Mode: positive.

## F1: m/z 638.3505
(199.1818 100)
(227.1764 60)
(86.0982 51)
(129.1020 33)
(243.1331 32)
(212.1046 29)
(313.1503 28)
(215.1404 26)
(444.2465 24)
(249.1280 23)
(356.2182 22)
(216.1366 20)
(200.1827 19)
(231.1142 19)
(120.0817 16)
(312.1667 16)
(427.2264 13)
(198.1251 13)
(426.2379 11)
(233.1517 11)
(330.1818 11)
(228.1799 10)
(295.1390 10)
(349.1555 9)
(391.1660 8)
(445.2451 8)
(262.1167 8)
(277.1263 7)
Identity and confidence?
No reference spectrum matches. No formula scored well. Low-mass fragments fit 120.0817 C8H10N+. Commonly read as 120.0817 (phenylalanine immonium), though other structures fit. Eluted at 3.4 min.

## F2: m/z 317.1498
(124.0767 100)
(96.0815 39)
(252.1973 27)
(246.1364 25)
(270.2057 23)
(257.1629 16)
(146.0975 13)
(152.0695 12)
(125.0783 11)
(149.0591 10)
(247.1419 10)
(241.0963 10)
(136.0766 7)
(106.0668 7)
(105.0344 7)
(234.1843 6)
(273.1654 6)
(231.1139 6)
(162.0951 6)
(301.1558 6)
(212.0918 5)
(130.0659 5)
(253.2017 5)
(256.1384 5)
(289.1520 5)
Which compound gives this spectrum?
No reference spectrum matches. No formula scored well. Low-mass fragments fit 146.0975 C10H12N+, 136.0766 C8H10NO+, 130.0659 C9H8N+, 124.0767 C7H10NO+, 96.0815 C6H10N+. Eluted at 3.4 min.

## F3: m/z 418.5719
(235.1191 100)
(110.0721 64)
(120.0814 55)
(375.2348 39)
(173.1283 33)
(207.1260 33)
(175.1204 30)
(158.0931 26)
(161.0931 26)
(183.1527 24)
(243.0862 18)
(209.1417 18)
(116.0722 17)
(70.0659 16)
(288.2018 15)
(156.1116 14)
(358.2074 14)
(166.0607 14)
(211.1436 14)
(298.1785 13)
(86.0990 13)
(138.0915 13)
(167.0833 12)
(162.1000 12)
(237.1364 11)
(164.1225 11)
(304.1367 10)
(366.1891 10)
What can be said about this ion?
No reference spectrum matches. No formula scored well. Low-mass fragments fit 120.0814 C8H10N+, 70.0659 C4H8N+. Commonly read as 120.0814 (phenylalanine immonium), 70.0659 (proline immonium), though other structures fit. Eluted at 3.5 min.

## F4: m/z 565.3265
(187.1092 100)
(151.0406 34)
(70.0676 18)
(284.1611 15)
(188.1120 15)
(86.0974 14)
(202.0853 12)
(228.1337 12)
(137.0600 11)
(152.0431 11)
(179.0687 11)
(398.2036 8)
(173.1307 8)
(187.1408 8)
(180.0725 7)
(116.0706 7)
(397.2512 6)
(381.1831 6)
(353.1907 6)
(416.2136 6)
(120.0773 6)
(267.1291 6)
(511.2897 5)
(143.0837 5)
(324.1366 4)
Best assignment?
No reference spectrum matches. No formula scored well. Low-mass fragments fit 116.0706 C5H10NO2+, 86.0974 C5H12N+. Eluted at 3.8 min.

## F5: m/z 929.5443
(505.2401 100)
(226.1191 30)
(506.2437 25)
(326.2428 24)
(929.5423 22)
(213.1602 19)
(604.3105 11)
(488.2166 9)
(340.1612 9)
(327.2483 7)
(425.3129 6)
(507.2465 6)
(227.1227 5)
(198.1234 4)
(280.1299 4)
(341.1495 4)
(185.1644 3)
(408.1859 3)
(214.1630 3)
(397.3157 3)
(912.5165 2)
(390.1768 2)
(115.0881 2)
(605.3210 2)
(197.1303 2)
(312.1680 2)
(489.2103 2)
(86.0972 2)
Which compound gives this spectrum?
C45H73N10O11+; most likely C45H72N10O11 as [M+H]+. No structure assigned. Confidence 0.74. Eluted at 3.8 min.
Fragment ions: 929.5423 = C45H73N10O11+ precursor | 226.1191 = C10H16N3O3+ | 213.1602 = C11H21N2O2+

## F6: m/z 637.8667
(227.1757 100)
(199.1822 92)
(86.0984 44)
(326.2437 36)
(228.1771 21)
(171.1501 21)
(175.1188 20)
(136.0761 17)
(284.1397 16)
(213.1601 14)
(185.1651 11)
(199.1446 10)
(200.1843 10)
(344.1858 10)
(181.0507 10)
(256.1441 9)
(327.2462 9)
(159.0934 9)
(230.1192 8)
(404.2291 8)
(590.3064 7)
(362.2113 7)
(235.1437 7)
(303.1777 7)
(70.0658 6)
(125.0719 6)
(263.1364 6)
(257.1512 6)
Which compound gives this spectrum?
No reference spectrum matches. No formula scored well. Low-mass fragments fit 125.0719 C6H9N2O+, 70.0658 C4H8N+. Eluted at 3.8 min.

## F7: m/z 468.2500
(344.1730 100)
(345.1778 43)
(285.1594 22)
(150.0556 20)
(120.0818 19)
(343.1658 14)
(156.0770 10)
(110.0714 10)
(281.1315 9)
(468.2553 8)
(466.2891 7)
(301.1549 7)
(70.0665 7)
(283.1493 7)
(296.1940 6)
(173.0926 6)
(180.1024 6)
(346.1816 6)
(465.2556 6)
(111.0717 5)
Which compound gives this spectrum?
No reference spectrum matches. No formula scored well. Low-mass fragments fit 173.0926 C7H13N2O3+, 156.0770 C6H10N3O2+, 120.0818 C8H10N+, 110.0714 C5H8N3+. Commonly read as 120.0818 (phenylalanine immonium), though other structures fit. Eluted at 3.8 min.

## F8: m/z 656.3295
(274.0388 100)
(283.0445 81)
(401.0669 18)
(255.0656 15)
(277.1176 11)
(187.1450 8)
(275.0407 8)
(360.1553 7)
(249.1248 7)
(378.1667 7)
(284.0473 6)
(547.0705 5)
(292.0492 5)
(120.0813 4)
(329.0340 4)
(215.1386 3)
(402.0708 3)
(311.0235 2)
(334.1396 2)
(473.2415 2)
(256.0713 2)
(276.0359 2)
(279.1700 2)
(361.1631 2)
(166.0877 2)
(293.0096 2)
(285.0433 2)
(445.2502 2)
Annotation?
C33H46N5O9+; most likely C33H45N5O9 as [M+H]+. No structure assigned. Class: Carboxylic acids and derivatives. A better scan would help confirm this. Confidence 0.88. Eluted at 3.9 min.
Fragment ions: 378.1667 = C18H24N3O6+ | 360.1553 = C18H22N3O5+ | 255.0656 = C15H11O4+ | 249.1248 = C13H17N2O3+ | 187.1450 = C9H19N2O2+
Chance of each structure for C33H45N5O9 [M+H]+: CCC(C)C(NC(=O)C(NC(=O)C(CCC(=O)O)NC(=O)C(N)Cc1ccccc1)C(C)O)C(=O)NC(Cc1ccccc1)C(=O)O (in silico): 0.10 | CC(C)CC(NC(=O)C(NC(=O)C(CCC(=O)O)NC(=O)C(N)Cc1ccccc1)C(C)O)C(=O)NC(Cc1ccccc1)C(=O)O (in silico): 0.06 | none of these: 0.84

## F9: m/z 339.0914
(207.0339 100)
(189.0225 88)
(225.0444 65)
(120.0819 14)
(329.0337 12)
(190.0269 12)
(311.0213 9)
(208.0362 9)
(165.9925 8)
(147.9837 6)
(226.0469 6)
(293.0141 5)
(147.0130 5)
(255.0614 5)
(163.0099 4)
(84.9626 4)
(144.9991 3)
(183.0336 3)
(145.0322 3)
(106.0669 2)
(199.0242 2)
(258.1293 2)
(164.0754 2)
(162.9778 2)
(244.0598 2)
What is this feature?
Likely siloxane background ion. Confidence 0.95. Eluted at 3.9 min.

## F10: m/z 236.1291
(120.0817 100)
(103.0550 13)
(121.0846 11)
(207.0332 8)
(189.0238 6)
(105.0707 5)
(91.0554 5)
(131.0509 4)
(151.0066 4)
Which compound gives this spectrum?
[M+H]+ of C13H17NO3; best candidate, uncertain: Phe-C4:0, CCCC(=O)NC(Cc1ccccc1)C(=O)O. Class: Carboxylic acids and derivatives. Confidence 0.56. Eluted at 3.9 min.
Fragment ions: 120.0817 = C8H10N+ | 105.0707 = C8H9+ | 103.0550 = C8H7+ | 91.0554 = C7H7+
Chance of each structure for C13H17NO3 [M+H]+: Phe-C4:0, CCCC(=O)NC(Cc1ccccc1)C(=O)O: 0.56 | 2-(2-methylpropanoylamino)-3-phenylpropanoic acid, CC(C)C(=O)NC(Cc1ccccc1)C(=O)O: 0.06 | none of these: 0.38

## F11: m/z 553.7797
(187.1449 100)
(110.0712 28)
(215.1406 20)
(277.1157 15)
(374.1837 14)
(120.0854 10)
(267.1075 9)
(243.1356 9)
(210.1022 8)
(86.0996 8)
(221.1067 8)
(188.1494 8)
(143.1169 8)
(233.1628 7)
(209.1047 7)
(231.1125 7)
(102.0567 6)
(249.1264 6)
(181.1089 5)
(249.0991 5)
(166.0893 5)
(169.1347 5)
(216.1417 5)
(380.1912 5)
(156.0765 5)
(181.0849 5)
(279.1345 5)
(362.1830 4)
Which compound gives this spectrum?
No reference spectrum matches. No formula scored well. Low-mass fragments fit 169.1347 C9H17N2O+, 110.0712 C5H8N3+. Commonly read as 110.0712 (histidine immonium), though other structures fit. Eluted at 3.9 min.

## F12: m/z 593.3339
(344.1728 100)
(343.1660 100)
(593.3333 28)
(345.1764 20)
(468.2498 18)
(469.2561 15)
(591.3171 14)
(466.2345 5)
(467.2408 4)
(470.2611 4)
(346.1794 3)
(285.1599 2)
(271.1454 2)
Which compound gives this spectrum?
C33H45N4O6+; most likely C33H44N4O6 as [M+H]+. No structure assigned. Class: Tetrapyrroles and derivatives. Confidence 0.88. Eluted at 4.1 min.
Fragment ions: 593.3333 = C33H45N4O6+ precursor | 468.2498 = C26H34N3O5+ | 466.2345 = C26H32N3O5+ | 344.1728 = C19H24N2O4+• | 343.1660 = C19H23N2O4+
Chance of each structure for C33H44N4O6 [M+H]+: CCC1=C(C)C(=O)NC1CC1=NC(=Cc2[nH]c(CC3NC(=O)C(CC)C3C)c(C)c2CCC(=O)O)C(CCC(=O)O)=C1C (in silico): 0.12 | CCC=C(C)C(Cc1[nH]c(C=C2N=C(CC3NC(=O)C(C)=C3CC)C(C)=C2CCC(=O)O)c(CCC(=O)O)c1C)NC=O: 0.04 | none of these: 0.84

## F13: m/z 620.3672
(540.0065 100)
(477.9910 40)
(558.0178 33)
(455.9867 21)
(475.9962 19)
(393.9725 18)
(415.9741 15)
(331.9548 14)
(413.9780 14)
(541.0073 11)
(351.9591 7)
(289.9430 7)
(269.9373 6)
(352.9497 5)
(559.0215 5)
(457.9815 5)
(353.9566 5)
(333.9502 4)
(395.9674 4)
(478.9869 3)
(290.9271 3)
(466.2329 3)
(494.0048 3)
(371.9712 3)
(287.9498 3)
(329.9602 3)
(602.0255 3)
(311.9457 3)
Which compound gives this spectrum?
Ion formula C31H50N5O8+; adduct and structure open. A better scan would help confirm this. Much of the strong signal is not assigned to this ion. Eluted at 4.2 min.

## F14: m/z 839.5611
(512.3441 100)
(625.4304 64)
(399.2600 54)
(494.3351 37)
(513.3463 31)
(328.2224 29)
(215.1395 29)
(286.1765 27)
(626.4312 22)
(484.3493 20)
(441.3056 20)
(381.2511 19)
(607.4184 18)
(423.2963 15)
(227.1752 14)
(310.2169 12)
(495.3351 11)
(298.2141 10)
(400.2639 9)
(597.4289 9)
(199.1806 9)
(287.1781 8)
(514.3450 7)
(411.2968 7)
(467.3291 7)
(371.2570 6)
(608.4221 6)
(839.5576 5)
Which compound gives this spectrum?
Tentative composition C48H80NaO10+. A better scan would help confirm this. Confidence 0.67. Eluted at 4.3 min.
Fragment ions: 607.4184 = C33H60NaO8+ | 495.3351 = C28H47O7+ | 441.3056 = C21H45O9+ | 423.2963 = C21H43O8+ | 411.2968 = C20H43O8+ | 399.2600 = C18H39O9+ | 381.2511 = C18H37O8+ | 371.2570 = C22H36NaO3+ | 310.2169 = C18H30O4+•
Chance of each structure for C24H40O5 [2M+Na]+: cholic acid, CC(CCC(=O)O)C1CCC2C3C(O)CC4CC(O)CCC4(C)C3CC(O)C12C: 0.13 | 3a,4b,12a-Trihydroxy-5b-cholanoic acid, CC(CCC(=O)O)C1CCC2C3CCC4C(O)C(O)CCC4(C)C3CC(O)C12C: 0.03 | none of these: 0.84

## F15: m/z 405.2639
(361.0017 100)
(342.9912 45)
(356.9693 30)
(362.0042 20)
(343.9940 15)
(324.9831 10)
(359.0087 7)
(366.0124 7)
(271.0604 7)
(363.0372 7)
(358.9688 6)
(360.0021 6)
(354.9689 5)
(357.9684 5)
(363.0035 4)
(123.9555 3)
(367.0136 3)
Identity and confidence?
Tentative composition C24H37O5+. A better scan would help confirm this. Much of the strong signal is not assigned to this ion. Eluted at 4.3 min.

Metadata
Species: Acinonyx jubatus
Acquired on: maXis
Method: C18 UHPLC, maXis Q-TOF, positive mode
Treatment: diet transition phase 3
Material: feces
Extract: 50% methanol
Dataset: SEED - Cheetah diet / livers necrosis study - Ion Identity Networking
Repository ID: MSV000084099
